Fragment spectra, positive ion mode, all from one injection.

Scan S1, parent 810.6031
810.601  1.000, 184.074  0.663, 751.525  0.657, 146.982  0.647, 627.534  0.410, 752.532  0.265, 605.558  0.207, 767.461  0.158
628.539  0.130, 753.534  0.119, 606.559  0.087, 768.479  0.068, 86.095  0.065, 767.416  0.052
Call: The ion is C44H86NNaO8P+. A better scan would help confirm this. Confidence 0.90. Eluted at 12.3 min.
Assigned peaks: 146.982: C2H5NaO4P+; 751.525: C41H77NaO8P+ (loss of C3H9N); 810.601: precursor

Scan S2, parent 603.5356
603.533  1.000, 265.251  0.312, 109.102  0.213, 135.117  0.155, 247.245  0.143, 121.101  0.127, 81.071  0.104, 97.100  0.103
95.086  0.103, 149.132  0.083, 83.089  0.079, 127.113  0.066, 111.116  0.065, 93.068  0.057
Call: Not annotated. Eluted at 10.2 min.

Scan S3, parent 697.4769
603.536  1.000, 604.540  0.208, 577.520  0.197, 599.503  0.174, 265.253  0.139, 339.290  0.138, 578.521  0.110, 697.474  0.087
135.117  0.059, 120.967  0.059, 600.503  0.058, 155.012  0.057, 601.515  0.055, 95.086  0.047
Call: Best ion formula, uncertain: C37H71NaO8P+. Much of the strong signal is not assigned to this ion. Eluted at 10.1 min.

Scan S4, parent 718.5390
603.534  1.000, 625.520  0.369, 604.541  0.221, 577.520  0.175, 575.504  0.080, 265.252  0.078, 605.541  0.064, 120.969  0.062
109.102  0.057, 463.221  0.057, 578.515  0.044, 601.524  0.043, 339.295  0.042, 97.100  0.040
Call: The ion is C39H77NO8P+. A better scan would help confirm this. Confidence 0.95. Eluted at 10.4 min.
Assigned peaks: 97.100: C7H13+; 109.102: C8H13+; 120.969: C2H2O4P+; 265.252: C18H33O+; 575.504: C37H67O4+; 577.520: C37H69O4+; 578.515: C36H68NO4+; 604.541: C35H75NO4P+

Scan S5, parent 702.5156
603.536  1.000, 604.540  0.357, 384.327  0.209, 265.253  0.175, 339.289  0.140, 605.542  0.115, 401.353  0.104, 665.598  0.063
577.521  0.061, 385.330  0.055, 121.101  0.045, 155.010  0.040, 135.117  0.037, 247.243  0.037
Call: Likely the lipid PA 36:2 (C39H73O8P, [M+H]+). What was isolated is the M+1 isotope of that ion. Confidence 0.87. Eluted at 9.6 min.

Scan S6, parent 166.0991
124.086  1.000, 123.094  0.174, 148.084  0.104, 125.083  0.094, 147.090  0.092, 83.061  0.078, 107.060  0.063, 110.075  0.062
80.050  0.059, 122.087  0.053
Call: Ion C8H12N3O+, likely [M+H]+ of C8H11N3O; structure open. Confidence 0.81. Eluted at 13.1 min.
Assigned peaks: 80.050: C5H6N+ (loss of C3H6N2O); 83.061: C4H7N2+ (loss of C4H5NO); 107.060: C6H7N2+ (loss of C2H5NO); 124.086: C6H10N3+ (loss of C2H2O)
Candidates for C8H11N3O [M+H]+, with the chance of each: N-(2,4-diaminophenyl)acetamide, CC(=O)Nc1ccc(N)cc1N 0.06; CC(=O)Nc1ccc(C)c(N)n1 (in silico) 0.05; CC(=O)Nc1nc(N)ccc1C (in silico) 0.04; CC(=O)Nc1cc(C)cc(N)n1 (in silico) 0.04; something else 0.81

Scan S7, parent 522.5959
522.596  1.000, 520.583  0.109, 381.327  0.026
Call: Best ion formula, uncertain: C36H76N+. Eluted at 9.0 min.

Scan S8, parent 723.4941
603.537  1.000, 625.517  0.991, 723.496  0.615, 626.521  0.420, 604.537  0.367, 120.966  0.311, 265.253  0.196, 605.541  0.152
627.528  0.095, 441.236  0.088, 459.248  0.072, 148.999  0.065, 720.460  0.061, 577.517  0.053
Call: The ion is C39H73NaO8P+. Confidence 0.96. Eluted at 10.3 min.
Assigned peaks: 265.253: C18H33O+; 441.236: C21H39NaO6P+; 625.517: C39H70NaO4+ (loss of H3PO4); 723.496: precursor

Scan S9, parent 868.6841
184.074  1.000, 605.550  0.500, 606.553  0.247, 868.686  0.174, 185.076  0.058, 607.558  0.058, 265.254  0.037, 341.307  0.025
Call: Likely the lipid PC 42:3 (C50H94NO8P, [M+H]+). Confidence 0.74. Eluted at 10.2 min.
Assigned peaks: 184.074: C5H15NO4P+; 605.550: C39H73O4+; 868.686: precursor

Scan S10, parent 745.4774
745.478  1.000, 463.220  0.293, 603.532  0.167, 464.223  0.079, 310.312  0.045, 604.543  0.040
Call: Ion C41H71NaO8P+, likely [M+Na]+ of C41H71O8P; structure open. Likely class: Glycerophospholipids. Confidence 0.83. Eluted at 11.2 min.
Assigned peaks: 463.220: C23H37NaO6P+; 603.532: C39H71O4+; 745.478: precursor
Candidates for C41H71O8P [M+Na]+, with the chance of each: CCC=CCC=CCC=CCC=CCCCCC(=O)OC(COC(=O)CCCCCCCC=CCCCCCCCC)COP(=O)(O)OCC 0.30; something else 0.70

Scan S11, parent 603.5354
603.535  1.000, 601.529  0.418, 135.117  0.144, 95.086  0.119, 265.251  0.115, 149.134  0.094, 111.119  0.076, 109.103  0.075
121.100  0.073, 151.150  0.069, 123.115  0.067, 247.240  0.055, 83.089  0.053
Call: Unassigned. Eluted at 10.7 min.

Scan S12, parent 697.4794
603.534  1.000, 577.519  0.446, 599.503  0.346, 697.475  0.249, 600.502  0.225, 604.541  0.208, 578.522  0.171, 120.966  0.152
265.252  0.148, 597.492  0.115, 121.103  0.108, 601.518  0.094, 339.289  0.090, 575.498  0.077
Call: The ion is C37H71NaO8P+. Another ion of the same compound would help confirm this. Much of the strong signal is not assigned to this ion. Eluted at 11.2 min.

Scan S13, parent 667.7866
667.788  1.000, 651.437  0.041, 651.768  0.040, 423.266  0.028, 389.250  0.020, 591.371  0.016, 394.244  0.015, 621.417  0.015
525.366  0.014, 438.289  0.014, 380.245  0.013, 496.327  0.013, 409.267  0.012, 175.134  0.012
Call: No confident match or formula. Eluted at 11.7 min.

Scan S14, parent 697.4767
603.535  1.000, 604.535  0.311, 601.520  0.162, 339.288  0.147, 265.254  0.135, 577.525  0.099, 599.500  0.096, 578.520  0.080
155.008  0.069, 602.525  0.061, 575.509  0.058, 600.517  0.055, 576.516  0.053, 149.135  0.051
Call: The ion is C37H71NaO8P+. Another ion of the same compound would help confirm this. Much of the strong signal is not assigned to this ion. Eluted at 9.1 min.

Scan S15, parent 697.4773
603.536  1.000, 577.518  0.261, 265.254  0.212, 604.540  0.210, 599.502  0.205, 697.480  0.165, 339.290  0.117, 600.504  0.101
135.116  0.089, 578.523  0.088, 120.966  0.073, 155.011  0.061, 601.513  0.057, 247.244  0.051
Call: Best ion formula, uncertain: C37H71NaO8P+. Much of the strong signal is not assigned to this ion. Eluted at 10.4 min.

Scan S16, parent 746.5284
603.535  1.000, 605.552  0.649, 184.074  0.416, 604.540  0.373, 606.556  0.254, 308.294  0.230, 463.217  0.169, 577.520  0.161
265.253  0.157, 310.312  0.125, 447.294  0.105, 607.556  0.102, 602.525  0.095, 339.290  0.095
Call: Ranked ion formulas (unconfirmed): C40H77NO9P+ (score 0.15, explains 86%). Eluted at 9.9 min.

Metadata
Acquired on: maXis
Run type: blank
Method: C18 RP-UHPLC, positive, maXis Impact
Project: GFOP - Food - Plate7 cheese
Accession: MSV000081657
